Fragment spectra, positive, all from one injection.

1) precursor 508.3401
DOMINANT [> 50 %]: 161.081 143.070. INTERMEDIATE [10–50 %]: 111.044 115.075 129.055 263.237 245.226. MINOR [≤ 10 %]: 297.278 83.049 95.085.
Candidate ion formulas, none certain: C25H51NO7P+ 0.55; C32H46NO4+ 0.14. The first would be C25H50NO7P as [M+H]+. Under C25H51NO7P+: fragments: 297.278 C19H37O2+, 263.237 C18H31O+, 245.226 C18H29+, 161.081 C7H13O4+, 143.070 C7H11O3+, 129.055 C6H9O3+, 115.075 C6H11O2+, 111.044 C6H7O2+, 95.085 C7H11+, 83.049 C5H7O+. RT 11.6 min.

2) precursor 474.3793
DOMINANT [> 50 %]: 111.044 [C6H7O2+] 129.055 [C6H9O3+] 101.060 [C5H9O2+] 147.065 [C6H11O4+]. INTERMEDIATE [10–50 %]: 167.143 [C11H19O+] 149.133 [C11H17+] 189.112 [C9H17O4+] 161.081 [C7H13O4+] 185.154 [C11H21O2+] 199.169 [C12H23O2+].
[M+NH4]+ of C26H48O6; a weak lead is 6-(2-octadecanoyloxyethoxy)-6-oxohexanoic acid, CCCCCCCCCCCCCCCCCC(=O)OCCOC(=O)CCCCC(=O)O or something close to it. Class: Fatty Acyls. RT 11.6 min.

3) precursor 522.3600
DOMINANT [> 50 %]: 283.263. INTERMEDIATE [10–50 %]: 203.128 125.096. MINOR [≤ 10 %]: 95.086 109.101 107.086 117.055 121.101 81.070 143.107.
Small ions: 143.107 C8H15O2+, 125.096 C8H13O+, 121.101 C9H13+, 117.055 C5H9O3+, 109.101 C8H13+, 107.086 C8H11+, 95.086 C7H11+, 81.070 C6H9+. Candidate ion formulas, none certain: C33H48NO4+ 0.27. RT 11.6 min.

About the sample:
Source given for the study: environmental samples
Mass spectrometer: Q Exactive
Preparation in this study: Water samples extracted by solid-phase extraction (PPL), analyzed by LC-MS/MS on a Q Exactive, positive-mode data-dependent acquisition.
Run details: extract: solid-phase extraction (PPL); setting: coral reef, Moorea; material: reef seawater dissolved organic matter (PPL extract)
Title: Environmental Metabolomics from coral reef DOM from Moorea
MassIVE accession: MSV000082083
